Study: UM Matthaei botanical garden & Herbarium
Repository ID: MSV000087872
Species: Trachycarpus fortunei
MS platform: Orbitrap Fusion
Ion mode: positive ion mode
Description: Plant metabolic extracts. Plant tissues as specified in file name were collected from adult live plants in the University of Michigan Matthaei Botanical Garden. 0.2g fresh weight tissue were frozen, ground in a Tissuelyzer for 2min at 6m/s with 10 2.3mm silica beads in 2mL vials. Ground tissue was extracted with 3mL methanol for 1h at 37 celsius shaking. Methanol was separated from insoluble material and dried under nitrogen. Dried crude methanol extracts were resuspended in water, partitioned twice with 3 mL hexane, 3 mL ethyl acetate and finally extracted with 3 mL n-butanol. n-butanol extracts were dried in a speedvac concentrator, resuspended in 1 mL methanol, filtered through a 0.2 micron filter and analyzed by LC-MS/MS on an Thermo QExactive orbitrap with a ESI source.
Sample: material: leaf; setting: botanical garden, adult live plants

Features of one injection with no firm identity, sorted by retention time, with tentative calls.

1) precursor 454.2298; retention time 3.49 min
116.0346		14.3
183.0656		53.5 <C9H11O4+>
184.0970		23.8 <C9H14NO3+>
202.1072		100.0 <C9H16NO4+>
209.0810		28.1 <C11H13O4+>
220.1179		26.1 <C9H18NO5+>
262.1282		22.9 <C11H20NO6+ loss of C8H16O5>
328.1388		44.0
346.1506		14.5
364.1593		30.0 <C15H26NO9+ loss of C4H10O2>
Identity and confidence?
Ion formula probably C19H36NO11+. This scan alone may not settle the call.

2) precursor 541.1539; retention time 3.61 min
167.0316		3.7 <C6H8NaO4+>
203.0527		3.5 <C6H12NaO6+>
361.0894		12.4 <C16H18NaO8+ loss of C6H12O6>
379.0996		57.2 <C16H20NaO9+ loss of C6H10O5>
541.1523		100.0 <precursor>
Which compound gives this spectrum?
Likely Sibiricose A5, COc1cc(C=CC(=O)OC2C(O)C(CO)OC2(CO)OC2OC(CO)C(O)C(O)C2O)ccc1O or a close isomer (C22H30O14, [M+Na]+). Likely class: Cinnamic acids and derivatives.
Possible structures for C22H30O14 [M+Na]+ (probability): Sibiricose A5, COc1cc(C=CC(=O)OC2C(O)C(CO)OC2(CO)OC2OC(CO)C(O)C(O)C2O)ccc1O, p=0.08; COc1cc(C=CC(=O)OCC2OC(CO)(OC3OC(CO)C(O)C(O)C3O)C(O)C2O)ccc1O, p=0.04; not listed, p=0.88

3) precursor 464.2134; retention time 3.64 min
71.0498		50.1 <C4H7O+>
85.0289		100.0 <C4H5O2+>
121.0651		17.1 <C8H9O+>
129.0547		83.3 <C6H9O3+>
147.0442		46.4 <C9H7O2+>
147.0649		32.3 <C6H11O4+>
164.0919		13.9 <C6H14NO4+>
395.0660		7.5
413.0759		19.4
423.0591		10.5
Annotation?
Tentatively CC1OC(OCC2OC(OCCc3ccc(O)cc3)C(O)C(O)C2O)C(O)C(O)C1O or a related isomer (C20H30O11, [M+NH4]+).
Possible structures for C20H30O11 [M+NH4]+ (probability): crosatoside B, CC1OC(OC2C(OCCc3ccc(O)cc3)OC(CO)C(O)C2O)C(O)C(O)C1O, p=0.08; CC1OC(OCC2OC(Oc3ccc(CCO)cc3)C(O)C(O)C2O)C(O)C(O)C1O, p=0.07; CC1OC(OCC2OC(OCCc3ccc(O)cc3)C(O)C(O)C2O)C(O)C(O)C1O, p=0.05; not listed, p=0.80

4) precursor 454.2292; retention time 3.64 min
90.0554		17.9
116.0346		11.8
184.0968		26.1 <C9H14NO3+>
202.1074		100.0 <C9H16NO4+>
220.1180		29.5 <C9H18NO5+>
262.1291		19.7 <C11H20NO6+ loss of C8H16O5>
271.1169		13.4
328.1388		45.6
346.1494		12.5
364.1586		19.9
Which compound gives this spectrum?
Composition C19H36NO11+; not identified further. Likely class: Fatty Acyls. This scan alone may not settle the call.

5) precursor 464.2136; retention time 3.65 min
71.0498		18.0 <C4H7O+>
85.0290		46.2 <C4H5O2+>
129.0546		33.5 <C6H9O3+>
147.0441		100.0 <C9H7O2+>
147.0649		15.5 <C6H11O4+>
337.1880		9.0
377.0533		15.6
395.0660		12.0
413.0751		47.2
423.0601		15.5
Annotation?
Ion formula probably C20H34NO11+.
Possible structures for C20H30O11 [M+NH4]+ (probability): CC1OC(OCC2OC(Oc3ccc(CCO)cc3)C(O)C(O)C2O)C(O)C(O)C1O, p=0.21; COc1cc(C)ccc1OC1OC(COC2OC(C)C(O)C(O)C2O)C(O)C(O)C1O, p=0.05; not listed, p=0.74

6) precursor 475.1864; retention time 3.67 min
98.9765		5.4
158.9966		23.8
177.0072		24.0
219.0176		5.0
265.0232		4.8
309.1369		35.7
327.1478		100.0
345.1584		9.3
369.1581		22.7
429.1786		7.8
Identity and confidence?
Candidate ion formulas, none certain: C18H37O10P2+ 0.32.

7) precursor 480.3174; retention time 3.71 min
85.0289		7.1 <C4H5O2+>
163.0390		12.2 <C9H7O3+>
282.2423		9.8 <C17H32NO2+ loss of C6H14O7>
300.2533		57.7 <C17H34NO3+ loss of C6H12O6>
318.2637		100.0 <C17H36NO4+ loss of C6H10O5>
393.0504		4.8
411.0595		13.9
429.0705		34.4
439.0583		7.8
480.3168		78.7 <precursor>
Which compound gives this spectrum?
C23H46NO9+; most likely C23H45NO9 as [M+H]+. No structure assigned. Likely class: Fatty Acyls.

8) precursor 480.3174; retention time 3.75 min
163.0388		10.3 <C9H7O3+>
282.2419		15.9 <C17H32NO2+ loss of C6H14O7>
300.2533		57.6 <C17H34NO3+ loss of C6H12O6>
318.2638		100.0 <C17H36NO4+ loss of C6H10O5>
393.0476		4.5
411.0589		10.9
429.0701		26.8
439.0530		7.6
462.3049		4.6 <C23H44NO8+ loss of H2O>
480.3165		70.7 <precursor>
Best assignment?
C23H46NO9+; most likely C23H45NO9 as [M+H]+. No structure assigned. Likely class: Fatty Acyls.

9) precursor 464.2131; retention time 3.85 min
71.0498		41.7 <C4H7O+>
85.0290		100.0 <C4H5O2+>
121.0649		35.2 <C8H9O+>
129.0547		82.3 <C6H9O3+>
139.0753		11.4 <C8H11O2+>
147.0651		35.4 <C6H11O4+>
187.0755		10.4 <C12H11O2+>
205.0860		11.8 <C12H13O3+>
231.1019		14.4 <C14H15O3+>
249.1127		9.9 <C14H17O4+>
Annotation?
Tentatively CC1OC(OCC2OC(OCCc3ccc(O)cc3)C(O)C(O)C2O)C(O)C(O)C1O or a related isomer (C20H30O11, [M+NH4]+).
Possible structures for C20H30O11 [M+NH4]+ (probability): crosatoside B, CC1OC(OC2C(OCCc3ccc(O)cc3)OC(CO)C(O)C2O)C(O)C(O)C1O, p=0.08; CC1OC(OCC2OC(Oc3ccc(CCO)cc3)C(O)C(O)C2O)C(O)C(O)C1O, p=0.07; CC1OC(OCC2OC(OCCc3ccc(O)cc3)C(O)C(O)C2O)C(O)C(O)C1O, p=0.05; not listed, p=0.80

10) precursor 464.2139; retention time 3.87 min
85.0290		98.1 <C4H5O2+>
97.0290		30.4 <C5H5O2+>
127.0392		46.8 <C6H7O3+>
145.0495		100.0 <C6H9O4+>
163.0601		27.1 <C6H11O5+>
167.0701		56.8 <C9H11O3+>
191.0699		41.4 <C11H11O3+>
192.0777		52.8 <C11H12O3+•>
209.0803		79.2 <C11H13O4+>
219.0660		96.9 <C12H11O4+>
What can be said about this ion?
C20H34NO11+; most likely C20H30O11 as [M+NH4]+. No structure assigned.
Possible structures for C20H30O11 [M+NH4]+ (probability): CCc1ccc(OC2OC(CO)C(OC3OC(CO)C(O)C(O)C3O)C(O)C2O)cc1, p=0.21; OCC1OC(OCC2OC(OCCc3ccccc3)C(O)C(O)C2O)C(O)C(O)C1O, p=0.08; Phenethyl sophoroside, OCC1OC(OC2C(OCCc3ccccc3)OC(CO)C(O)C2O)C(O)C(O)C1O, p=0.07; OCC1OC(OC2C(CO)OC(CC(O)c3ccccc3)C(O)C2O)C(O)C(O)C1O, p=0.04; CC(OC1OC(COC2OC(CO)C(O)C(O)C2O)C(O)C(O)C1O)c1ccccc1, p=0.03; not listed, p=0.57

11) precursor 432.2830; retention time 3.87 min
87.0445		4.3 <C4H7O2+>
89.0602		100.0 <C4H9O2+ from *CCOCCO>
133.0860		84.0 <C6H13O3+ from *CCOCCOCCO>
177.1122		26.7 <C8H17O4+ from *CCOCCOCCOCCO>
207.1381		11.8 <C13H19O2+>
221.1380		4.2 <C10H21O5+ from *CCOCCOCCOCCOCCO>
415.2535		20.9 <C18H39O10+ loss of NH3>
Identity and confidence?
Likely Nonaethylene glycol, OCCOCCOCCOCCOCCOCCOCCOCCOCCO (C18H38O10, [M+NH4]+). Likely class: Organooxygen compounds.
Possible structures for C18H38O10 [M+NH4]+ (probability): Nonaethylene glycol, OCCOCCOCCOCCOCCOCCOCCOCCOCCO, p=0.88; not listed, p=0.12

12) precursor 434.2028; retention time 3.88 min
71.0498		42.8 <C4H7O+>
85.0290		100.0 <C4H5O2+>
91.0547		16.8 <C7H7+>
97.0288		6.7 <C5H5O2+>
111.0444		6.4 <C6H7O2+>
127.0391		7.2 <C6H7O3+>
129.0547		94.9 <C6H9O3+>
145.0495		6.9 <C6H9O4+>
147.0652		48.6 <C6H11O4+>
164.0918		16.0 <C6H14NO4+>
Identity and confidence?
Tentatively CC1OC(OC2C(OCc3ccccc3)OC(CO)C(O)C2O)C(O)C(O)C1O or a related isomer (C19H28O10, [M+NH4]+).
Possible structures for C19H28O10 [M+NH4]+ (probability): hydrangeifolin I, CC1OC(OCC2OC(OCc3ccccc3)C(O)C(O)C2O)C(O)C(O)C1O, p=0.15; CC1OC(OC2C(OCc3ccccc3)OC(CO)C(O)C2O)C(O)C(O)C1O, p=0.12; not listed, p=0.73

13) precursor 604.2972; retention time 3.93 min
184.0977		19.1 <C9H14NO3+>
202.1076		79.6 <C9H16NO4+>
205.1220		23.3 <C13H17O2+>
220.1178		34.6 <C9H18NO5+>
230.1024		11.0 <C10H16NO5+>
234.0974		19.9 <C9H16NO6+>
262.1296		18.7 <C11H20NO6+>
328.1392		74.0 <C15H22NO7+>
346.1513		19.1 <C15H24NO8+>
364.1599		100.0 <C15H26NO9+>
Which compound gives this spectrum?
Ion formula probably C28H46NO13+.

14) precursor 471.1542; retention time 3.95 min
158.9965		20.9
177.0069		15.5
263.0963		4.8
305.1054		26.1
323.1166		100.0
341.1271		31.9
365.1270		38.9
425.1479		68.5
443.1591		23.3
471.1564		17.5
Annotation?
Mass differences fit CO to 443.1591, CH2O2 to 425.1479.

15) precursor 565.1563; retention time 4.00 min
325.0706		46.4 <C18H13O6+>
379.0811		100.0
391.0810		42.9
397.0916		60.7 <C21H17O8+ loss of C5H12O6>
409.0916		90.1
427.1026		69.7 <C22H19O9+ loss of C4H10O5>
451.1023		33.7 <C24H19O9+ loss of C2H10O5>
469.1128		33.7 <C24H21O10+ loss of C2H8O4>
511.1238		56.3 <C26H23O11+ loss of 3 H2O>
529.1343		39.4 <C26H25O12+ loss of 2 H2O>
What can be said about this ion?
Composition C26H29O14+; not identified further. Likely class: Flavonoids.

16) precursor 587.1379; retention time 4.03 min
235.0967		84.3 <C13H15O4+>
236.0997		87.2
449.0819		16.8
467.0972		14.5
479.0933		11.6 <C23H20NaO10+ loss of C3H8O4>
497.1044		16.6 <C23H22NaO11+ loss of C3H6O3>
509.1072		9.2
551.1161		27.3
569.1262		100.0 <C26H26NaO13+ loss of H2O>
587.1375		99.3 <precursor>
Best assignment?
Tentatively Apigenin 6-C-glucoside 8-C-arabinoside, O=c1cc(-c2ccc(O)cc2)oc2c(C3OC(CO)C(O)C3O)c(O)c(C3OC(CO)C(O)C(O)C3O)c(O)c12 or a related isomer (C26H28O14, [M+Na]+). Likely class: Flavonoids.
Possible structures for C26H28O14 [M+Na]+ (probability): Schaftoside, O=c1cc(-c2ccc(O)cc2)oc2c(C3OCC(O)C(O)C3O)c(O)c(C3OC(CO)C(O)C(O)C3O)c(O)c12, p=0.26; Isoschaftoside, O=c1cc(-c2ccc(O)cc2)oc2c(C3OC(CO)C(O)C(O)C3O)c(O)c(C3OCC(O)C(O)C3O)c(O)c12, p=0.13; Apigenin 6-C-glucoside 8-C-arabinoside, O=c1cc(-c2ccc(O)cc2)oc2c(C3OC(CO)C(O)C3O)c(O)c(C3OC(CO)C(O)C(O)C3O)c(O)c12, p=0.09; 6-C-(alpha-arabinosyl)-8-C-(beta-arabinosyl)chrysoeriol, COc1cc(-c2cc(=O)c3c(O)c(C4OCC(O)C(O)C4O)c(O)c(C4OCC(O)C(O)C4O)c3o2)ccc1O, p=0.04; CC(O)C(O)C(O)C(=O)c1c(O)c(C2OC(CO)C(O)C(O)C2O)c(O)c2c(=O)cc(-c3ccc(O)cc3)oc12, p=0.03; not listed, p=0.45

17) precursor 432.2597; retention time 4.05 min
83.0495		17.3 <C5H7O+>
151.0762		14.9 <C9H11O2+>
154.0862		26.4 <C8H12NO2+>
163.1117		28.7 <C11H15O+>
189.1274		59.1 <C13H17O+>
195.1386		21.5 <C12H19O2+>
207.1378		100.0 <C13H19O2+>
225.1483		62.3 <C13H21O3+>
360.9508		17.5
365.7359		15.0
What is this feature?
Ion formula probably C21H38NO8+. This scan alone may not settle the call.

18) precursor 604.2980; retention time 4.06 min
90.0555		16.0 <C3H8NO2+>
159.1170		34.5 <C12H15+>
184.0972		23.8 <C9H14NO3+>
202.1075		96.0 <C9H16NO4+>
205.1225		100.0 <C13H17O2+>
220.1182		37.2 <C9H18NO5+>
262.1283		28.8 <C11H20NO6+>
328.1390		67.2 <C15H22NO7+>
346.1494		19.0 <C15H24NO8+>
364.1606		68.3 <C15H26NO9+>
Annotation?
Ion formula probably C28H46NO13+.

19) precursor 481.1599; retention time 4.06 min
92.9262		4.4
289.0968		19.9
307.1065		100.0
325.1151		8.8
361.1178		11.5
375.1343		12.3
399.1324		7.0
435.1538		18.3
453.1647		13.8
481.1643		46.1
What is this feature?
Likely metal adduct ion.

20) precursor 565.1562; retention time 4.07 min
325.0706		39.2 <C18H13O6+>
349.0706		31.6
379.0815		100.0
391.0804		52.0
397.0922		55.2 <C21H17O8+ loss of C5H12O6>
409.0917		76.4
427.1032		60.4 <C22H19O9+ loss of C4H10O5>
451.1026		33.2 <C24H19O9+ loss of C2H10O5>
493.1123		30.2 <C26H21O10+ loss of H8O4>
511.1239		41.3 <C26H23O11+ loss of 3 H2O>
Annotation?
Composition C26H29O14+; not identified further. Likely class: Flavonoids.

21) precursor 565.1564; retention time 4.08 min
325.0706		44.1 <C18H13O6+>
379.0811		100.0
397.0916		76.1 <C21H17O8+ loss of C5H12O6>
409.0916		52.3
427.1027		34.7 <C22H19O9+ loss of C4H10O5>
451.1023		39.8 <C24H19O9+ loss of C2H10O5>
469.1127		43.2 <C24H21O10+ loss of C2H8O4>
493.1126		32.9 <C26H21O10+ loss of H8O4>
511.1236		36.7 <C26H23O11+ loss of 3 H2O>
529.1343		33.7 <C26H25O12+ loss of 2 H2O>
What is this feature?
Composition C26H29O14+; not identified further. Likely class: Flavonoids.

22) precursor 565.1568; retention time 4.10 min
325.0705		53.8 <C18H13O6+>
337.0704		31.1 <C19H13O6+>
379.0812		100.0
397.0920		68.1 <C21H17O8+ loss of C5H12O6>
409.0923		49.9
427.1025		43.9 <C22H19O9+ loss of C4H10O5>
451.1009		33.4 <C24H19O9+ loss of C2H10O5>
457.1131		41.7 <C23H21O10+ loss of C3H8O4>
469.1132		40.7 <C24H21O10+ loss of C2H8O4>
511.1243		32.3 <C26H23O11+ loss of 3 H2O>
What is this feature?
Composition C26H29O14+; not identified further.

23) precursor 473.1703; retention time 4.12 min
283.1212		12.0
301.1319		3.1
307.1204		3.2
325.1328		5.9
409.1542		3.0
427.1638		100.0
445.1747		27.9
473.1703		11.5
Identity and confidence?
Mass differences fit CO to 445.1747, CH2O2 to 427.1638. Candidate ion formulas, none certain: C27H25N2O6+ 0.51. The first would be C27H24N2O6 as [M+H]+. Assuming C27H25N2O6+: peaks explained: 445.1747 C26H25N2O5+, 427.1638 C26H23N2O4+, 325.1328 C22H17N2O+.

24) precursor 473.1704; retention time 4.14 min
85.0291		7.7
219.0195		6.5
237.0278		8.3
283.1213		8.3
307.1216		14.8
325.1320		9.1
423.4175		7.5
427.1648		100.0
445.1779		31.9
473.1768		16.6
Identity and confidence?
Mass differences fit CH2O2 to 427.1648. Candidate ion formulas, none certain: C27H25N2O6+ 0.64. The first would be C27H24N2O6 as [M+H]+. Assuming C27H25N2O6+: assigned ions: 445.1779 C26H25N2O5+, 427.1648 C26H23N2O4+, 85.0291 C4H5O2+.

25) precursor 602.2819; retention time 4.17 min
163.0753		23.2 <C10H11O2+>
167.0703		100.0 <C9H11O3+>
179.0706		6.8 <C10H11O3+>
193.0860		33.4 <C11H13O3+>
233.1168		6.9 <C14H17O3+>
237.1120		6.0 <C13H17O4+>
323.1289		6.9 <C20H19O4+>
355.1541		26.4
387.1803		21.1
405.1908		37.0 <C22H29O7+ loss of C6H15NO6>
Annotation?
Tentatively COc1cc(CC(CO)C(COC2OC(CO)C(O)C(O)C2O)Cc2cc(OC)c(O)c(OC)c2)cc(OC)c1O or a related isomer (C28H40O13, [M+NH4]+).
Possible structures for C28H40O13 [M+NH4]+ (probability): COc1cc(CC(CO)C(COC2OC(CO)C(O)C(O)C2O)Cc2cc(OC)c(O)c(OC)c2)cc(OC)c1O, p=0.23; COCC(Cc1cc(OC)c(O)c(OC)c1)C(COC1OC(CO)C(O)C(O)C1O)Cc1cc(O)c(O)c(OC)c1, p=0.04; COc1cc(CC(CO)C(CO)Cc2cc(OC)c(OC3OC(CO)C(O)C(O)C3O)c(OC)c2)cc(OC)c1O, p=0.03; not listed, p=0.70

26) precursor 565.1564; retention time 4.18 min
325.0701		56.2 <C18H13O6+>
379.0807		100.0
397.0915		90.0 <C21H17O8+ loss of C5H12O6>
409.0918		48.9
427.1033		38.1 <C22H19O9+ loss of C4H10O5>
457.1097		37.1
469.1130		43.3 <C24H21O10+ loss of C2H8O4>
493.1125		38.7 <C26H21O10+ loss of H8O4>
511.1242		38.5 <C26H23O11+ loss of 3 H2O>
529.1343		39.4 <C26H25O12+ loss of 2 H2O>
Which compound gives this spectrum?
Composition C26H29O14+; not identified further. Likely class: Flavonoids.

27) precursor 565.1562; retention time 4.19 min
87.0448		12.6 <C4H7O2+>
89.0602		100.0 <C4H9O2+>
90.0633		20.9
133.0860		87.1 <C6H13O3+>
134.0896		24.6
177.1120		26.8 <C8H17O4+>
379.0806		16.8
397.0915		15.8 <C21H17O8+ loss of C5H12O6>
409.0927		13.1
548.3365		12.0
Which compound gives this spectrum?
C26H29O14+; most likely C26H28O14 as [M+H]+. No structure assigned.
Possible structures for C26H28O14 [M+H]+ (probability): Schaftoside, O=c1cc(-c2ccc(O)cc2)oc2c(C3OCC(O)C(O)C3O)c(O)c(C3OC(CO)C(O)C(O)C3O)c(O)c12, p=0.11; Isoschaftoside, O=c1cc(-c2ccc(O)cc2)oc2c(C3OC(CO)C(O)C(O)C3O)c(O)c(C3OCC(O)C(O)C3O)c(O)c12, p=0.09; not listed, p=0.80

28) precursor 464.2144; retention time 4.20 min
71.0498		51.2 <C4H7O+>
75.0448		5.8 <C3H7O2+>
83.0496		5.7 <C5H7O+>
85.0290		100.0 <C4H5O2+>
127.0390		5.3 <C6H7O3+>
129.0548		83.9 <C6H9O3+>
139.0755		18.1 <C8H11O2+>
145.0498		7.2 <C6H9O4+>
147.0651		35.1 <C6H11O4+>
164.0916		11.0 <C6H14NO4+>
Which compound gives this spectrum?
Tentatively CC1OC(OCC2OC(OCCc3ccc(O)cc3)C(O)C(O)C2O)C(O)C(O)C1O or a related isomer (C20H30O11, [M+NH4]+). Likely class: Organooxygen compounds.
Possible structures for C20H30O11 [M+NH4]+ (probability): crosatoside B, CC1OC(OC2C(OCCc3ccc(O)cc3)OC(CO)C(O)C2O)C(O)C(O)C1O, p=0.08; CC1OC(OCC2OC(Oc3ccc(CCO)cc3)C(O)C(O)C2O)C(O)C(O)C1O, p=0.07; CC1OC(OCC2OC(OCCc3ccc(O)cc3)C(O)C(O)C2O)C(O)C(O)C1O, p=0.05; not listed, p=0.80

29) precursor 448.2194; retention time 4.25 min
71.0498		46.2 <C4H7O+>
75.0447		4.9 <C3H7O2+>
83.0497		5.3 <C5H7O+>
85.0289		100.0 <C4H5O2+>
111.0444		5.5 <C6H7O2+>
127.0391		7.7 <C6H7O3+>
129.0547		76.7 <C6H9O3+>
145.0495		11.7 <C6H9O4+>
147.0651		36.7 <C6H11O4+>
164.0916		10.2 <C6H14NO4+>
What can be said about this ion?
Tentatively CC1OC(OC2C(O)C(CO)OC(OCCc3ccccc3)C2O)C(O)C(O)C1O or a related isomer (C20H30O10, [M+NH4]+). Likely class: Organooxygen compounds.
Possible structures for C20H30O10 [M+NH4]+ (probability): 2-Phenylethyl D-rutinoside, CC1OC(OCC2OC(OCCc3ccccc3)C(O)C(O)C2O)C(O)C(O)C1O, p=0.30; CC1OC(OC2C(O)C(CO)OC(OCCc3ccccc3)C2O)C(O)C(O)C1O, p=0.05; CC1OC(OC2C(OCCc3ccccc3)OC(CO)C(O)C2O)C(O)C(O)C1O, p=0.04; not listed, p=0.61

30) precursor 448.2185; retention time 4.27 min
71.0498		44.8 <C4H7O+>
83.0496		6.6 <C5H7O+>
85.0290		100.0 <C4H5O2+>
97.0288		5.1 <C5H5O2+>
127.0391		7.0 <C6H7O3+>
129.0548		81.4 <C6H9O3+>
145.0495		14.3 <C6H9O4+>
147.0651		39.0 <C6H11O4+>
163.0599		4.1 <C6H11O5+>
164.0916		10.7 <C6H14NO4+>
Annotation?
Tentatively CC1OC(OC2C(O)C(CO)OC(OCCc3ccccc3)C2O)C(O)C(O)C1O or a related isomer (C20H30O10, [M+NH4]+).
Possible structures for C20H30O10 [M+NH4]+ (probability): 2-Phenylethyl D-rutinoside, CC1OC(OCC2OC(OCCc3ccccc3)C(O)C(O)C2O)C(O)C(O)C1O, p=0.30; CC1OC(OC2C(O)C(CO)OC(OCCc3ccccc3)C2O)C(O)C(O)C1O, p=0.05; CC1OC(OC2C(OCCc3ccccc3)OC(CO)C(O)C2O)C(O)C(O)C1O, p=0.04; not listed, p=0.61
